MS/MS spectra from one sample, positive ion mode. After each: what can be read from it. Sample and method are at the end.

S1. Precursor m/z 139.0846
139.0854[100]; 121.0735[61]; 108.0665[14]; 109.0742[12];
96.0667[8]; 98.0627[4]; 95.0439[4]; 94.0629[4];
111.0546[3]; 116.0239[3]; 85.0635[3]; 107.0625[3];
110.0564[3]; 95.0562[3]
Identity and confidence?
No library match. No formula scored well. Mass differences fit H2O to 121.0735, CH2O to 109.0742. Low-mass fragments fit 111.0546 C5H7N2O+. Eluted at 48 s.

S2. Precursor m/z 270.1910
270.1904[100] <C12H24N5O2+ (precursor)>; 211.1423[45]; 183.1481[29] <C10H19N2O+ (C2H5N3O lost)>; 98.0589[9] <C5H8NO+ (C7H16N4O lost)>;
138.1270[8] <C9H16N+ (C3H8N4O2 lost)>; 184.1454[6]; 212.1433[6]; 166.1235[6];
141.0987[4]; 113.1034[3]; 210.1573[3]; 121.0629[2];
261.1234[2]; 167.1250[2]
Identity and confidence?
[M+H]+ of C12H23N5O2; a weak lead is cyclo(L-Leu-Arg), CC(C)CC1NC(=O)C(CCCNC(=N)N)NC1=O or something close to it. Eluted at 49 s.
Possible structures for C12H23N5O2 [M+H]+ (probability): cyclo(L-Leu-Arg), CC(C)CC1NC(=O)C(CCCNC(=N)N)NC1=O (59%); CCC(C)C1NC(=O)C(CCCNC(=N)N)NC1=O (in silico) (5%); not listed (36%)

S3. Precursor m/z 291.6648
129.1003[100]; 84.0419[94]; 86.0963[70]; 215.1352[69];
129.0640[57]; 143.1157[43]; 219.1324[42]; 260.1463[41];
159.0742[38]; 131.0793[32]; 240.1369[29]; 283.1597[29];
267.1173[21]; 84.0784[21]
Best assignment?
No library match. No formula scored well. Low-mass fragments fit 86.0963 C5H12N+. Commonly read as 86.0963 (leucine or isoleucine immonium), though other structures fit. Eluted at 49 s.

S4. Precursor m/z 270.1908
270.1911[100] <C12H24N5O2+ (precursor)>; 211.1423[46]; 183.1458[29]; 98.0605[15] <C5H8NO+ (C7H16N4O lost)>;
253.1621[7]; 166.1196[5] <C8H14N4+•>; 212.1452[5]; 184.1526[5];
138.1306[4]; 86.0930[4]; 141.0983[3]; 113.1045[3];
182.1689[2]; 178.1380[2]
What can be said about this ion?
C12H24N5O2+; most likely C12H23N5O2 as [M+H]+. No structure assigned. A better scan would help confirm this. Eluted at 50 s.
Possible structures for C12H23N5O2 [M+H]+ (probability): cyclo(L-Leu-Arg), CC(C)CC1NC(=O)C(CCCNC(=N)N)NC1=O (28%); CCC(C)C1NC(=O)C(CCCNC(=N)N)NC1=O (in silico) (5%); not listed (67%)

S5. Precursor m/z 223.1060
120.0788[100]; 166.0868[71] <C9H12NO2+ (C2H3NO lost)>; 177.1003[27]; 167.0901[6];
136.0704[5]; 142.9759[5]; 176.9760[5]; 101.0549[5];
149.0619[5]; 182.9825[5]; 121.0827[5]; 206.0888[4];
176.0949[4]; 84.0623[4]
What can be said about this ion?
[M+H]+ of C11H14N2O3; probably Glycyl-phenylalanine, NCC(=O)NC(Cc1ccccc1)C(=O)O or a near isomer. A better scan would help confirm this. Eluted at 51 s.
Possible structures for C11H14N2O3 [M+H]+ (probability): Glycyl-phenylalanine, NCC(=O)NC(Cc1ccccc1)C(=O)O (82%); not listed (18%)

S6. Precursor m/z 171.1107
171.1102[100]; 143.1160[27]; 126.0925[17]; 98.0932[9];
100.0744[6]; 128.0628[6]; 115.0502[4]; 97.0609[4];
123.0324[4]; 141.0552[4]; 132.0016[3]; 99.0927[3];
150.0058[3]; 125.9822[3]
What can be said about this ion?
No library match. No formula scored well. Mass differences fit CO to 143.1160. Eluted at 51 s.

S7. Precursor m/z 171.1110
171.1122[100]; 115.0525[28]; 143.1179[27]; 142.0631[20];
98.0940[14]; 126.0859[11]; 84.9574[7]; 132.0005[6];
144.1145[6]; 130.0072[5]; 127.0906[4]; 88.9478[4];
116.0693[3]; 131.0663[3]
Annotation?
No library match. No formula scored well. Low-mass fragments fit 116.0693 C5H10NO2+. Eluted at 52 s.

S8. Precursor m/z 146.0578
146.0574[100] <C7H9NNaO+ (precursor)>; 118.0626[79] <C6H9NNa+ (CO lost)>; 91.0505[17]; 117.0547[10];
122.0165[8]; 99.0494[6]; 119.0692[4]; 100.1055[3]
What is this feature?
Best ion formula, uncertain: C7H9NNaO+. A better scan would help confirm this. Eluted at 54 s.
Possible structures for C7H9NO [M+Na]+ (probability): 4-(Methylamino)phenol, CNc1ccc(O)cc1 (10%); not listed (90%)

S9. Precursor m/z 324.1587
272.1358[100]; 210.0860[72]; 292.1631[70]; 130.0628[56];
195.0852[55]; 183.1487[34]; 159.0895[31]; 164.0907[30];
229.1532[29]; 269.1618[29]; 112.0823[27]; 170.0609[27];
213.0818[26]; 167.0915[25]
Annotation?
Best ion formula, uncertain: C20H22NO3+. A better scan would help confirm this. Some main peaks are unassigned, so the spectrum may be mixed. Eluted at 56 s.

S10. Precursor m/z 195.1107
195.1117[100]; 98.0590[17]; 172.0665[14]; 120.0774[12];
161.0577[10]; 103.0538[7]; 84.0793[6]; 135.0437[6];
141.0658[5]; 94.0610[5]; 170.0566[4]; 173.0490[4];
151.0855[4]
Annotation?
The ion at 98.0590 would be the monomer if this is a proton-bound dimer. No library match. No formula scored well. Low-mass fragments fit 103.0538 C8H7+, 84.0793 C5H10N+. Commonly read as 84.0793 (lysine or pipecolate immonium), though other structures fit. Eluted at 57 s.

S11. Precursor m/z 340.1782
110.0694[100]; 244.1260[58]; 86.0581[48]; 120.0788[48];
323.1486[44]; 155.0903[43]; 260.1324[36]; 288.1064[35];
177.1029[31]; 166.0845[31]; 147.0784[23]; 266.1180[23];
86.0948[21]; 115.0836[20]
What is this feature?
Best ion formula, uncertain: C18H22N5O2+. A better scan would help confirm this. Some main peaks are unassigned, so the spectrum may be mixed. Eluted at 57 s.

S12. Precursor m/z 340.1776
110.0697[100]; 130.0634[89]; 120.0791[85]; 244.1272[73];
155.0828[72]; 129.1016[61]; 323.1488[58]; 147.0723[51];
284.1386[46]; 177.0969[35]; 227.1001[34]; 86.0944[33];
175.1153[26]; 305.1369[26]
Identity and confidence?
Best ion formula, uncertain: C18H22N5O2+. A better scan would help confirm this. Some main peaks are unassigned, so the spectrum may be mixed. Eluted at 59 s.

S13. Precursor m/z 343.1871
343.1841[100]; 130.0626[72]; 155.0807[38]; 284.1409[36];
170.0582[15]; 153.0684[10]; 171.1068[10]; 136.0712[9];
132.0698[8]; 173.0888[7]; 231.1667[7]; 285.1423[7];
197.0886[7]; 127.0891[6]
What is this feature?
Best ion formula, uncertain: C17H23N6O2+. A better scan would help confirm this. Eluted at 61 s.

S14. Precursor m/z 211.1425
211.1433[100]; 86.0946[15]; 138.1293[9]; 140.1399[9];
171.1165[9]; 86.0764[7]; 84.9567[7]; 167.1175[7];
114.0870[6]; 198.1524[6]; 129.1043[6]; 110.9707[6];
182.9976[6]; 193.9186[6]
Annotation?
The ion is C11H19N2O2+. A better scan would help confirm this. Eluted at 61 s.

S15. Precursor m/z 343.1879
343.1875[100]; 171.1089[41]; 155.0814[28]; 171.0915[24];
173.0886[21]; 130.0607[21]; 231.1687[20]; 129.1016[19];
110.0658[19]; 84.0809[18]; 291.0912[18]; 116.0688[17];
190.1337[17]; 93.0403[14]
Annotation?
The ion is C17H23N6O2+. A better scan would help confirm this. Eluted at 62 s.

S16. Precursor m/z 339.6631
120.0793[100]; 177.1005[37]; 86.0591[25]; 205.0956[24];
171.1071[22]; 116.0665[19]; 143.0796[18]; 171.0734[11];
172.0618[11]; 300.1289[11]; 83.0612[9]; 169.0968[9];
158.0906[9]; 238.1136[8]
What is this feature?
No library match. No formula scored well. Low-mass fragments fit 86.0591 C4H8NO+, 83.0612 C4H7N2+. Eluted at 62 s.

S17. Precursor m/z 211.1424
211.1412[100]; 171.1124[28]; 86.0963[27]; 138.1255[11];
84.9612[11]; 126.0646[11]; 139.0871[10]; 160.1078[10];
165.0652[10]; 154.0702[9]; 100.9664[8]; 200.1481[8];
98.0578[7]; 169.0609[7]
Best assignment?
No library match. No formula scored well. Low-mass fragments fit 139.0871 C7H11N2O+, 86.0963 C5H12N+. Commonly read as 86.0963 (leucine or isoleucine immonium), though other structures fit. Eluted at 63 s.

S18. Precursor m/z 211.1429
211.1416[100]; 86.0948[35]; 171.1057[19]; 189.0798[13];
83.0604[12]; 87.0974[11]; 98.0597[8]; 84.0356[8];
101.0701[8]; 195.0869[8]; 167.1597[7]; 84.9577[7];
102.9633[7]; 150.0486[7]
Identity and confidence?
The ion is C11H19N2O2+. A better scan would help confirm this. Eluted at 64 s.

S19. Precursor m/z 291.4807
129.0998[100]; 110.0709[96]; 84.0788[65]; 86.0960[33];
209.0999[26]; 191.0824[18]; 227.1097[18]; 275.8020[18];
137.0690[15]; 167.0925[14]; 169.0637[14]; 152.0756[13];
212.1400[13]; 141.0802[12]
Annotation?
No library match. No formula scored well. Low-mass fragments fit 86.0960 C5H12N+. Commonly read as 86.0960 (leucine or isoleucine immonium), though other structures fit. Eluted at 65 s.

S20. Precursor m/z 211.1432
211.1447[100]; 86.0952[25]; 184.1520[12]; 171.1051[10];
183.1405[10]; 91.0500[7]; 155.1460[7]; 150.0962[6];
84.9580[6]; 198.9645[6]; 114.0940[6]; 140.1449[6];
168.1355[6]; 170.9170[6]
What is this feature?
The ion is C11H19N2O2+. A better scan would help confirm this. Eluted at 65 s.

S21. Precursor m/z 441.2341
326.1680[100] <C15H24N3O5+ (C5H9NO2 lost)>; 227.1002[79]; 441.2331[74] <C20H33N4O7+ (precursor)>; 197.1274[46] <C10H17N2O2+>;
169.1297[43]; 245.1135[20] <C10H17N2O5+ (C10H16N2O2 lost)>; 127.0853[18] <C6H11N2O+>; 132.0979[16];
86.0934[16]; 327.1671[13]; 115.0883[12]; 171.0739[12];
345.1751[12] <C14H25N4O6+ (C6H8O lost)>; 112.1171[11]
Which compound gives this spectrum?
Best ion formula, uncertain: C20H33N4O7+. Eluted at 65 s.

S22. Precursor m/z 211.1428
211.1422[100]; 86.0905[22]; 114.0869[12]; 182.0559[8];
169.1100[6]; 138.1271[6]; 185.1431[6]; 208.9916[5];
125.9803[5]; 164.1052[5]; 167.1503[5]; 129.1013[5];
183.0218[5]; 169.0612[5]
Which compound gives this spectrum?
The ion is C11H19N2O2+. A better scan would help confirm this. Eluted at 66 s.

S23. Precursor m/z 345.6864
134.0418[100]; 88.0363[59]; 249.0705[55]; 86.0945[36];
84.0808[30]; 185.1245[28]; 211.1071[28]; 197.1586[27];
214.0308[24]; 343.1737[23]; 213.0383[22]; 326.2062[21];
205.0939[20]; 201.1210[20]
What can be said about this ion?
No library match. No formula scored well. Low-mass fragments fit 84.0808 C5H10N+. Commonly read as 84.0808 (lysine or pipecolate immonium), though other structures fit. Eluted at 66 s.

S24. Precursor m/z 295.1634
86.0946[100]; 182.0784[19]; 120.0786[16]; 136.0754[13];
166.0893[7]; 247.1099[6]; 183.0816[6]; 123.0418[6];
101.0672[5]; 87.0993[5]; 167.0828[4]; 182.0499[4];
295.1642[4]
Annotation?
The ion is C15H23N2O4+. A better scan would help confirm this. Some main peaks are unassigned, so the spectrum may be mixed. Eluted at 69 s.

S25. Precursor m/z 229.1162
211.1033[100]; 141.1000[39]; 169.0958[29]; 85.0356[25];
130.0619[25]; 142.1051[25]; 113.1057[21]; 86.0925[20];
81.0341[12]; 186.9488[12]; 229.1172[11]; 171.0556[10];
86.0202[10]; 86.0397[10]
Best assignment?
Best ion formula, uncertain: C10H17N2O4+. A better scan would help confirm this. Eluted at 70 s.

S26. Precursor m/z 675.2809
332.1428[100]; 675.2829[22] <C27H43N6O14+ (precursor)>; 333.1450[20]; 235.0902[13];
217.0794[12] <C6H11N5O4+•>; 185.0905[11] <C8H13N2O3+>; 157.0953[7]; 441.1949[7];
199.0668[5]; 181.0555[5]; 344.1433[5]; 431.2152[5];
672.3220[4]
Identity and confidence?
C27H43N6O14+; most likely C27H42N6O14 as [M+H]+. No structure assigned. A better scan would help confirm this. Eluted at 73 s.
Possible structures for C27H42N6O14 [M+H]+ (probability): CC(C)C(NC(=O)C(CC(=O)O)NC(=O)C(N)CCC(=O)O)C(=O)N1CCCC1C(=O)NC(CO)C(=O)NC(CCC(=O)O)C(=O)O (in silico) (9%); CC(C)C(NC(=O)C(CCC(=O)O)NC(=O)C(N)CC(=O)O)C(=O)N1CCCC1C(=O)NC(CO)C(=O)NC(CCC(=O)O)C(=O)O (in silico) (3%); not listed (88%)

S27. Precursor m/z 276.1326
259.1050[100] <C14H15N2O3+ (NH3 lost)>; 120.0794[86]; 231.1060[36]; 232.1162[27];
260.1035[20] <C13H14N3O3+ (CH4 lost)>; 260.1289[13]; 182.0308[12]; 136.0708[11] <C3H10N3O3+ (C11H8 lost)>;
127.0877[10]; 117.0374[10]; 232.8503[10]; 242.1258[10];
259.0729[10]; 137.0793[9]
Annotation?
C14H18N3O3+; most likely C14H17N3O3 as [M+H]+. No structure assigned. A better scan would help confirm this. Eluted at 75 s.

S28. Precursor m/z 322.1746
120.0788[100]; 219.1473[94] <C13H19N2O+ (C3H5NO3 lost)>; 223.1073[92] <C11H15N2O3+ (C5H9NO lost)>; 247.1432[20] <C14H19N2O2+ (C2H5NO2 lost)>;
220.1468[16] <C14H20O2+•>; 178.0930[15]; 224.1123[15]; 84.0412[14];
247.1134[13]; 248.1358[12]; 310.1677[12]; 130.0859[11] <C6H12NO2+ (C10H12N2O2 lost)>;
183.1491[11] <C10H19N2O+ (C6H5NO3 lost)>; 247.1763[11]
Annotation?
Best ion formula, uncertain: C16H24N3O4+. Eluted at 76 s.
Possible structures for C16H23N3O4 [M+H]+ (probability): Val-Phe-Gly, CC(C)C(N)C(=O)NC(Cc1ccccc1)C(=O)NCC(=O)O (16%); Phe-Val-Gly, CC(C)C(NC(=O)C(N)Cc1ccccc1)C(=O)NCC(=O)O (11%); CCCC(N)C(=O)NC(Cc1ccccc1)C(=O)NCC(=O)O (in silico) (6%); not listed (67%)

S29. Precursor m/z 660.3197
373.2066[100]; 660.3224[76] <C27H46N7O12+ (precursor)>; 171.0730[49]; 571.2736[38];
143.0799[24]; 374.2084[18]; 86.0936[17]; 102.0530[13];
131.0802[13] <C5H11N2O2+>; 171.1101[9]; 572.2749[9]; 284.1595[9];
159.0755[9] <C6H11N2O3+>; 188.0988[9]
Which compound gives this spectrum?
Best ion formula, uncertain: C27H46N7O12+. Eluted at 80 s.

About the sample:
Species named by the depositors: Homo sapiens
Instrument: maXis
Preparation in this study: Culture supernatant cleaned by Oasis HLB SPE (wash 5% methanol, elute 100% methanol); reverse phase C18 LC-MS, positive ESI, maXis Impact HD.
Strain: Clostridiales sp. F0540
Method: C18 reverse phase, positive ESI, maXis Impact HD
Material: culture supernatant
Extract: SPE, 100% methanol elution
Medium: brain heart infusion broth
Setting: anaerobic
Data set: HMP cultures full set
Tags: bacteria, cultures, gut
